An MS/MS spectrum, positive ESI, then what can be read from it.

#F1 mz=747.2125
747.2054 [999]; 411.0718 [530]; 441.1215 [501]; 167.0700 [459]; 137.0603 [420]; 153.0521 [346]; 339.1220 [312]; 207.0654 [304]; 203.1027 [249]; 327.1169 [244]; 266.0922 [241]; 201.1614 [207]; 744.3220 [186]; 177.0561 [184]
Ion C33H40NaO18+, likely [M+Na]+ of C33H40O18; structure open. A better scan would help confirm this. It comes off at 244 s.
Ranked candidates for C33H40O18 [M+Na]+: COc1ccc(-c2oc3c(OC)c(OC)c(OC)c(OC)c3c(=O)c2OC2OC(COC(=O)CC(C)(O)CC(=O)O)C(O)C(O)C2O)cc1OC (0.30) | Natsudaidain 3-(4-O-3-hydroxy-3-methylglutaroylglucoside), COc1ccc(-c2oc3c(OC)c(OC)c(OC)c(OC)c3c(=O)c2OC2OC(CO)C(OC(=O)CC(C)(O)CC(=O)O)C(O)C2O)cc1OC (0.28) | other (0.42)
Annotated peaks: 747.2054 precursor | 339.1220 C20H19O5+ | 327.1169 C26H15+ | 266.0922 C17H14O3+• | 207.0654 C11H11O4+ | 203.1027 C11H16NaO2+ | 167.0700 C9H11O3+ | 153.0521 C6H10NaO3+

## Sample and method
Species: Citrus sinensis
Mass spectrometer: maXis 4G
Study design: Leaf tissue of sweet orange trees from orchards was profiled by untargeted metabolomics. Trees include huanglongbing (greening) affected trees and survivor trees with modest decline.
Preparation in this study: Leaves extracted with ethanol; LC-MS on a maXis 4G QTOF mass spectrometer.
Extract: ethanol
Material: leaf
Method: maXis 4G LC-MS
Title: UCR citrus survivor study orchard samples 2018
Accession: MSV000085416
